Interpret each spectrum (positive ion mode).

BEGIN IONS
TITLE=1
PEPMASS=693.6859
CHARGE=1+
59.050 17 C3H7O+
87.044 19 C4H7O2+
101.948 3
221.162 3
252.268 6 C17H34N+
264.268 100 C18H34N+
265.271 14
282.279 15 C18H36NO+
353.888 3
444.780 3
621.333 3
630.622 5 C42H80NO2+ (C2H9NO lost)
END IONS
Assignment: Tentatively the lipid Cer 44:2;O2 (C44H85NO3, [M+NH4]+). Eluted at 392 s.

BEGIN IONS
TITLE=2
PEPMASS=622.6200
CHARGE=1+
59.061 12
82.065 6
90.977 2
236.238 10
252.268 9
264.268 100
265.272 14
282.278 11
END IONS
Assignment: Small ions: 82.065 C5H8N+, 59.061 C2H7N2+. Eluted at 433 s.

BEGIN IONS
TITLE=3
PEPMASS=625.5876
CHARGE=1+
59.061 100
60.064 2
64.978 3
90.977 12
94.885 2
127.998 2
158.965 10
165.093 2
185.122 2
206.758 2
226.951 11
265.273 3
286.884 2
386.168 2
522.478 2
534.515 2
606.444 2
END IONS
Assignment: Ion formula probably C41H78NaO2+. Another ion of the same compound would help confirm this. Much of the strong signal is not assigned to this ion. Eluted at 437 s.

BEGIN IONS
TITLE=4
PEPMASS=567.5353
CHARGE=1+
57.070 28 C4H9+
69.070 41 C5H9+
71.086 26 C5H11+
81.070 42 C6H9+
83.086 41 C6H11+
90.977 55
95.086 46 C7H11+
97.101 47 C7H13+
107.085 23 C8H11+
109.101 28 C8H13+
121.101 40 C9H13+
135.117 49 C10H15+
149.133 36 C11H17+
158.964 56
226.952 100
247.242 75 C18H31+
265.252 77 C18H33O+
311.292 62
END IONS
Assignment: The ion is C36H71O4+. Eluted at 442 s.

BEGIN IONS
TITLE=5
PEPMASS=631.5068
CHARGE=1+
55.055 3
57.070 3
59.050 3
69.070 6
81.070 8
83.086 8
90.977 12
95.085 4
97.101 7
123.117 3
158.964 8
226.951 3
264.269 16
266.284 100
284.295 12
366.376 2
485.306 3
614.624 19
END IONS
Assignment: Small ions: 97.101 C7H13+, 83.086 C6H11+, 81.070 C6H9+, 69.070 C5H9+. Eluted at 450 s.

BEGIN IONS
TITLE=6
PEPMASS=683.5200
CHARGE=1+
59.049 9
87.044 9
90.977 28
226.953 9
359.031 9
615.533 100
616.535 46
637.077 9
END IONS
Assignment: Reads as inorganic or metal-containing ion. Eluted at 451 s.

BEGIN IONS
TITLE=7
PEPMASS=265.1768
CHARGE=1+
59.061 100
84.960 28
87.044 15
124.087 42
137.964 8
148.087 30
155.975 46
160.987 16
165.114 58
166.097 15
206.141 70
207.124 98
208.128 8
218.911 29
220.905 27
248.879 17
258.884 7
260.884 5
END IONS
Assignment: Small ions: 124.087 C6H10N3+, 87.044 C4H7O2+, 59.061 C2H7N2+. Ranked ion formulas (unconfirmed): C12H21N6O+ 0.12. Eluted at 465 s.

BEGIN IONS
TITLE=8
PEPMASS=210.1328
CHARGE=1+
59.050 5 C3H7O+
64.016 4
84.960 23
87.044 53 C4H7O2+
102.970 2
105.034 59 C7H5O+
125.987 5
128.951 5
131.070 5 C6H11O3+ (C2H9NO2 lost)
143.997 5
146.961 4
149.060 100
150.066 4
168.077 4
169.989 4
175.096 24 C8H15O4+ (H2O + NH3 lost)
187.917 9
205.928 8
END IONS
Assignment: Ion formula probably C8H20NO5+. This spectrum alone may not be enough to confirm it. Eluted at 481 s.
Candidates for C8H16O5 [M+NH4]+, with the chance of each: 2-[2-[2-(2-hydroxyethoxy)ethoxy]ethoxy]acetaldehyde, O=CCOCCOCCOCCO (0.15) | 2-[2-(1,3-dioxolan-2-ylmethoxy)ethoxy]ethanol, OCCOCCOCC1OCCO1 (0.03) | other (0.82)

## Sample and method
Instrument: Q Exactive
Sample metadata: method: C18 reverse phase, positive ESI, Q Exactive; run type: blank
Keywords: SEED, untargeted metabolomics, fecal
Accession: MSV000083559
